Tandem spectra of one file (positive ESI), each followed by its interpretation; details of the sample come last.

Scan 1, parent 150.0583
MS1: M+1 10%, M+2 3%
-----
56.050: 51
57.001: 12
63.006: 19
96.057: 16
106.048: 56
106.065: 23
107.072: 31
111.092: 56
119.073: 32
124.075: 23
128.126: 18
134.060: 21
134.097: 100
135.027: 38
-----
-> Ion formula C5H12NO2S+; adduct and structure open. A better scan would help confirm this. Much of the strong signal is not assigned to this ion. Retention time: 203 s. Energy setting: 40.

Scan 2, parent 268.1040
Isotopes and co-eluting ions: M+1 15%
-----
59.060: 3
87.044: 2
123.091: 2
136.062: 100 = C5H6N5+ protonated adenine
-----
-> Likely Adenosine, Nc1ncnc2c1ncn2C1OC(CO)C(O)C1O (C10H13N5O4, [M+H]+). Likely class: Purine nucleosides. Retention time: 217 s. Energy setting: 40.
Candidates for C10H13N5O4 [M+H]+, with the chance of each: Adenosine, Nc1ncnc2c1ncn2C1OC(CO)C(O)C1O 71%; something else 29%

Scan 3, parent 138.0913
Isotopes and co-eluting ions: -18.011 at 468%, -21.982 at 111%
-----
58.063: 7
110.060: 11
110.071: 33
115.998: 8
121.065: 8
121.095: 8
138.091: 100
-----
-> Ion C8H12NO+, likely [M+H]+ of C8H11NO; structure open. Retention time: 215 s. Energy setting: 40.

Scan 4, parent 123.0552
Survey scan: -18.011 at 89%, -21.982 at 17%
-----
57.053: 1
60.002: 1
79.018: 1 = C5H3O+
80.049: 9 = C5H6N+
94.969: 1
96.044: 2 = C5H6NO+
111.055: 5
123.055: 100 = C6H7N2O+ precursor
-----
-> [M+H]+ of C6H6N2O; best candidate, uncertain: Nicotinamide, NC(=O)c1cccnc1. Likely class: Pyridines and derivatives. Retention time: 215 s. Energy setting: 40.
Candidates for C6H6N2O [M+H]+, with the chance of each: Nicotinamide, NC(=O)c1cccnc1 61%; Isonicotinamide, NC(=O)c1ccncc1 30%; something else 9%

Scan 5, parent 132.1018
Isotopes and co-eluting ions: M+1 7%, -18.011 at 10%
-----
69.070: 4 = C5H9+
86.096: 100 = C5H12N+
132.101: 2 = C6H14NO2+ precursor
-----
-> [M+H]+ of C6H13NO2; a weak lead is Isoleucine, CCC(C)C(N)C(=O)O or something close to it. Likely class: Carboxylic acids and derivatives. Retention time: 195 s. Energy setting: 40.
Candidates for C6H13NO2 [M+H]+, with the chance of each: Isoleucine, CCC(C)C(N)C(=O)O 53%; Leucine, CC(C)CC(N)C(=O)O 9%; Norleucine, CCCCC(N)C(=O)O 3%; something else 35%

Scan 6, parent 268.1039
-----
119.085: 4
136.062: 100 = C5H6N5+
-----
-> [M+H]+ of C10H13N5O4; a weak lead is Adenosine, Nc1ncnc2c1ncn2C1OC(CO)C(O)C1O or something close to it. Likely class: Purine nucleosides. Retention time: 191 s. Energy setting: 40.
Candidates for C10H13N5O4 [M+H]+, with the chance of each: Adenosine, Nc1ncnc2c1ncn2C1OC(CO)C(O)C1O 38%; 2-(hydroxymethyl)-5-(2-imino-1H-purin-9-yl)oxolane-3,4-diol, N=c1nc2c(c[nH]1)ncn2C1OC(CO)C(O)C1O 6%; something else 56%

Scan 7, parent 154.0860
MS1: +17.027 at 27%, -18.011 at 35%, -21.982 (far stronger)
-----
69.927: 10
84.081: 17 = C5H10N+
87.117: 10
108.081: 23 = C7H10N+
112.075: 16 = C6H10NO+
126.077: 14
126.091: 40 = C7H12NO+
136.075: 20 = C8H10NO+
136.095: 51
137.060: 38 = C8H9O2+
154.086: 100 = C8H12NO2+ precursor
-----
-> Ion C8H12NO2+, likely [M+H]+ of C8H11NO2; structure open. Retention time: 217 s. Energy setting: 40.

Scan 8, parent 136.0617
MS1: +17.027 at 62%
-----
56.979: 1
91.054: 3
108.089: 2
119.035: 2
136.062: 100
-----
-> Tentative composition C5H6N5+. Possibly formed in the source. Retention time: 189 s. Energy setting: 40.

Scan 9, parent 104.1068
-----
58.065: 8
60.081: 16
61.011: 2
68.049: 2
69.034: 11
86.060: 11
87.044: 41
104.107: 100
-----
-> Ion formula C5H14NO+; adduct and structure open. The spectrum may be mixed. Retention time: 213 s. Energy setting: 40.

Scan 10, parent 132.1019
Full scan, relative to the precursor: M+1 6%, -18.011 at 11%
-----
69.070: 3
72.081: 5 = C4H10N+
86.096: 100 = C5H12N+
-----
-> [M+H]+ of C6H13NO2; a weak lead is Leucine, CC(C)CC(N)C(=O)O or something close to it. Likely class: Carboxylic acids and derivatives. Retention time: 207 s. Energy setting: 40.
Candidates for C6H13NO2 [M+H]+, with the chance of each: Leucine, CC(C)CC(N)C(=O)O 55%; Isoleucine, CCC(C)C(N)C(=O)O 9%; something else 36%

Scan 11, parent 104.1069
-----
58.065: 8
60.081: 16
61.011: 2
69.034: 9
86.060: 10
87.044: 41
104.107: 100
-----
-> Ion formula C5H14NO+; adduct and structure open. The spectrum may be mixed. Retention time: 199 s. Energy setting: 40.

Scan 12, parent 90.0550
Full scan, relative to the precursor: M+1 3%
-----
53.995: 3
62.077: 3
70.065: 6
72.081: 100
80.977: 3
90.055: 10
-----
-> Ion formula C3H8NO2+; adduct and structure open. A better scan would help confirm this. Much of the strong signal is not assigned to this ion. Retention time: 209 s. Energy setting: 40.

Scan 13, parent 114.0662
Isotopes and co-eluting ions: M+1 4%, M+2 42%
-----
72.044: 2 = C3H6NO+
86.071: 17 = C3H8N3+
96.081: 2
114.066: 100 = C4H8N3O+ precursor
-----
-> Ion C4H8N3O+, likely [M+H]+ of C4H7N3O; structure open. Retention time: 205 s. Energy setting: 40.
Candidates for C4H7N3O [M+H]+, with the chance of each: Creatinine, CN1CC(=O)NC1=N 30%; something else 70%

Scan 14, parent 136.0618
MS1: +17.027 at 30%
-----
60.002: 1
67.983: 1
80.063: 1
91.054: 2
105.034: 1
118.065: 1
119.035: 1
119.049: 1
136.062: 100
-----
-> Tentative composition C5H6N5+. Retention time: 203 s. Energy setting: 40.

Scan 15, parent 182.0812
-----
69.033: 10 = C4H5O+
83.085: 10 = C6H11+
98.060: 10 = C5H8NO+
98.975: 23
99.979: 14
100.112: 12
114.091: 9
116.986: 12
117.990: 34
119.049: 32 = C8H7O+
123.044: 48 = C7H7O2+
124.050: 9
134.996: 16
136.001: 52
136.076: 100 = C8H10NO+
139.075: 13 = C8H11O2+
154.087: 15 = C8H12NO2+
159.016: 14
165.054: 22 = C9H9O3+
-----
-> [M+H]+ of C9H11NO3; best candidate, uncertain: Tyrosine, NC(Cc1ccc(O)cc1)C(=O)O. The call may need more than this one scan. Retention time: 193 s. Energy setting: 40.
Candidates for C9H11NO3 [M+H]+, with the chance of each: Tyrosine, NC(Cc1ccc(O)cc1)C(=O)O 66%; something else 34%

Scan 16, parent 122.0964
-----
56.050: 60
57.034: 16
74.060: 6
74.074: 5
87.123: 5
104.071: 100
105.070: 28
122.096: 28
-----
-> Ion formula C8H12N+; adduct and structure open. The spectrum may be mixed. Retention time: 195 s. Energy setting: 40.

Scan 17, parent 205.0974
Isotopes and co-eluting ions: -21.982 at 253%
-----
61.035: 21
87.050: 19
91.055: 27 = C7H7+
113.096: 32
117.069: 30 = C9H9+
144.080: 36 = C10H10N+
145.101: 54
146.060: 96 = C9H8NO+
164.040: 100
188.070: 63 = C11H10NO2+
205.098: 63 = C11H13N2O2+ precursor
-----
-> Ion C11H13N2O2+, likely [M+H]+ of C11H12N2O2; structure open. Retention time: 211 s. Energy setting: 40.
Candidates for C11H12N2O2 [M+H]+, with the chance of each: Tryptophan, NC(Cc1c[nH]c2ccccc12)C(=O)O 35%; something else 65%

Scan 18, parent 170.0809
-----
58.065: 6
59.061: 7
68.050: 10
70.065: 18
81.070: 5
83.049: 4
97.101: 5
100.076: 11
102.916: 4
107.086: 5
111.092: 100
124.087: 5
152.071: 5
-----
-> Ion C8H12NO3+, likely [M+H]+ of C8H11NO3; structure open. Much of the strong signal is not assigned to this ion. The spectrum may be mixed. Retention time: 201 s. Energy setting: 40.

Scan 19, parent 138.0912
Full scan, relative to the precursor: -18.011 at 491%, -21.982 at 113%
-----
79.973: 24
82.044: 21
110.060: 27 = C6H8NO+
121.065: 56 = C8H9O+
129.110: 25
138.091: 100 = C8H12NO+ precursor
-----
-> Ion C8H12NO+, likely [M+H]+ of C8H11NO; structure open. Retention time: 201 s. Energy setting: 40.
Candidates for C8H11NO [M+H]+, with the chance of each: 5-amino-5-methylcyclohepta-1,3,6-trien-1-ol, CC1(N)C=CC=C(O)C=C1 14%; 5-(1-aminoethyl)cyclohexa-2,4-dien-1-one, CC(N)C1=CC=CC(=O)C1 3%; something else 83%

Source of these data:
Study organism: Homo sapiens
Acquired on: Thermo Q Exactive Plus Orbitrap
Study design: Metabolomics of myeloid cells isolated from glioblastoma patients, comparing tumor-infiltrating cells with peripheral blood cells. The study examines the creatine pathway in tumor-associated myeloid cells.
Sample: chromatography: HILIC; Water''s Xbridge amide (100 x 3mm, 3.5 um); material: Brain
Data set: Title: Myeloid cell-derived creatine in the hypoxic niche promotes glioblastoma growth
